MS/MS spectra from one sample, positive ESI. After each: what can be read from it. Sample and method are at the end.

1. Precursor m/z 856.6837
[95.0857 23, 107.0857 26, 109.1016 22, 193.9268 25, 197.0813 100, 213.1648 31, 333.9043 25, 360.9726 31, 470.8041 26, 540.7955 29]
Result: Small ions: 109.1016 C8H13+, 107.0857 C8H11+, 95.0857 C7H11+. No formula scored well. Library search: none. RT = 8.5 min Collision energy 35.

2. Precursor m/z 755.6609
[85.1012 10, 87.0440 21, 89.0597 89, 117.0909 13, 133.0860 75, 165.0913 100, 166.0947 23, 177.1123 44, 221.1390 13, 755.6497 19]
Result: Small ions: 165.0913 C10H13O2+, 117.0909 C6H13O2+, 89.0597 C4H9O2+, 87.0440 C4H7O2+, 85.1012 C6H13+. Possible markers: 89.0597 (polyethylene glycol unit). No formula scored well. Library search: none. RT = 8.5 min Collision energy 35.

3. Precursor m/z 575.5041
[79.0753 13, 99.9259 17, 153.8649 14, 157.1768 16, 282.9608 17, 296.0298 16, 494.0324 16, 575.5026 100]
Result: The ion is C37H67O4+. A better scan would help confirm this. The spectrum may be mixed. RT = 8.5 min Collision energy 35.

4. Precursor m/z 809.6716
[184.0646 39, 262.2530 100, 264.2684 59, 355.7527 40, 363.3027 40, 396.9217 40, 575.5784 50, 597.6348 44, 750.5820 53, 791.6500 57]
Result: Tentative composition C48H90NO8+. The selected precursor is its M+1 isotope peak. RT = 8.6 min Collision energy 35.

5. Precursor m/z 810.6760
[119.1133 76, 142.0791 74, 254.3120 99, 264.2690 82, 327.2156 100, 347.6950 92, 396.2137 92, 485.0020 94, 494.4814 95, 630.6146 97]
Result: Tentative composition C48H90NO8+. The selected precursor is its M+2 isotope peak. RT = 8.6 min Collision energy 35.

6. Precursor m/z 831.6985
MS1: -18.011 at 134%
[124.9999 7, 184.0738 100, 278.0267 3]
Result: Ion C47H96N2O7P+, likely [M+H]+ of C47H95N2O7P; structure open. A better scan would help confirm this. (p = 0.77). RT = 8.6 min Collision energy 35.
Annotated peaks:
124.9999 = C2H6O4P+
184.0738 = C5H15NO4P+

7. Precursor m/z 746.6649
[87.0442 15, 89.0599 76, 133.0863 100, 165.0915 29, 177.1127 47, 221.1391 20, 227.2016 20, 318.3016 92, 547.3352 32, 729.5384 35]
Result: Small ions: 165.0915 C10H13O2+, 89.0599 C4H9O2+, 87.0442 C4H7O2+. Possible markers: 89.0599 (polyethylene glycol unit). No formula scored well. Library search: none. The spectrum may be mixed. RT = 8.7 min Collision energy 35.

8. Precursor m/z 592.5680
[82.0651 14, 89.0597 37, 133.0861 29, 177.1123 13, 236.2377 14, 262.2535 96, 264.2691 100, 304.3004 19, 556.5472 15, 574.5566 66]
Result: Tentatively the lipid Cer 38:2;O2 (C38H73NO3, [M+H]+). (p = 0.68) The spectrum may be mixed. RT = 8.7 min Collision energy 35.
Annotated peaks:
82.0651 = C5H8N+
236.2377 = C16H30N+
262.2535 = C18H32N+
264.2691 = C18H34N+
304.3004 = C21H38N+
556.5472 = C38H70NO+
574.5566 = C38H72NO2+

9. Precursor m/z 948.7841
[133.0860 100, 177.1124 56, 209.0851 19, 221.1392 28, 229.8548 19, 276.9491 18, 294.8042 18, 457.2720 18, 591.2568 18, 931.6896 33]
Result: Tentative composition C57H106NO9+. A better scan would help confirm this. RT = 8.7 min Collision energy 35.

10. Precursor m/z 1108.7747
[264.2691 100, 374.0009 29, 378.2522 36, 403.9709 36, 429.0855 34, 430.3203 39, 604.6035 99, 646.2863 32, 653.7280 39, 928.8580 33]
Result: Ion C58H110NO18+, likely [M+H]+ of C58H109NO18; structure open. RT = 8.7 min Collision energy 35.

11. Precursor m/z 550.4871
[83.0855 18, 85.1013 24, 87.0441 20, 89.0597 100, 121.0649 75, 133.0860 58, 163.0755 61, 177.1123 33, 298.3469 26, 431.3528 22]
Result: Tentative composition C34H64NO4+. (p = 0.77) The spectrum may be mixed. RT = 8.8 min Collision energy 35.
Annotated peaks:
83.0855 = C6H11+
85.1013 = C6H13+
87.0441 = C4H7O2+
121.0649 = C8H9O+
163.0755 = C10H11O2+
298.3469 = C20H44N+

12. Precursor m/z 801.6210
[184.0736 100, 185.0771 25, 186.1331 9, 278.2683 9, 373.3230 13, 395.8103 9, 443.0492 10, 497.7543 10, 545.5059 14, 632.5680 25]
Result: Tentatively CCCCCC=CCC=CCCCCCCCC(=O)OC(COC(=O)CCCCCCCCCCCCCCCCCCC)COP(=O)(O)OCCN(C)C or a related isomer (C45H86NO8P, [M+H]+). The selected precursor is its M+1 isotope peak. (p = 0.52). RT = 8.8 min Collision energy 35.

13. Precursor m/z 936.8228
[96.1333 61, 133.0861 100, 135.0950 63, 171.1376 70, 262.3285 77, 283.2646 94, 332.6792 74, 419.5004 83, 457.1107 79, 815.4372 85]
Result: Tentative composition C57H110NO8+. A better scan would help confirm this. RT = 8.8 min Collision energy 35.

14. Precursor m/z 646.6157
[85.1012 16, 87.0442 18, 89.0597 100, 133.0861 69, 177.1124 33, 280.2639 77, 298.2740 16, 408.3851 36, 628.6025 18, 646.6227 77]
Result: Small ions: 89.0597 C4H9O2+, 87.0442 C4H7O2+, 85.1012 C6H13+. Possible markers: 89.0597 (polyethylene glycol unit). No formula scored well. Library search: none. The spectrum may be mixed. RT = 8.8 min Collision energy 35.

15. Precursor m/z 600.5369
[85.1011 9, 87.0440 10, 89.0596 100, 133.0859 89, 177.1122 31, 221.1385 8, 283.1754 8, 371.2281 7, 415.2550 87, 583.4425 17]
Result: Small ions: 89.0596 C4H9O2+, 87.0440 C4H7O2+, 85.1011 C6H13+. Possible markers: 89.0596 (polyethylene glycol unit). No formula scored well. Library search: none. The spectrum may be mixed. RT = 8.9 min Collision energy 35.

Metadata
Species: Homo sapiens
Instrument: Obitrap ID-X Tribrid
Sample metadata: material: tibial bone; clinical group: deceased body donor; method: reversed-phase C18, positive ESI, lipidomics; decomposition stage: Skeletonised; time: 219 days post-mortem
Dataset: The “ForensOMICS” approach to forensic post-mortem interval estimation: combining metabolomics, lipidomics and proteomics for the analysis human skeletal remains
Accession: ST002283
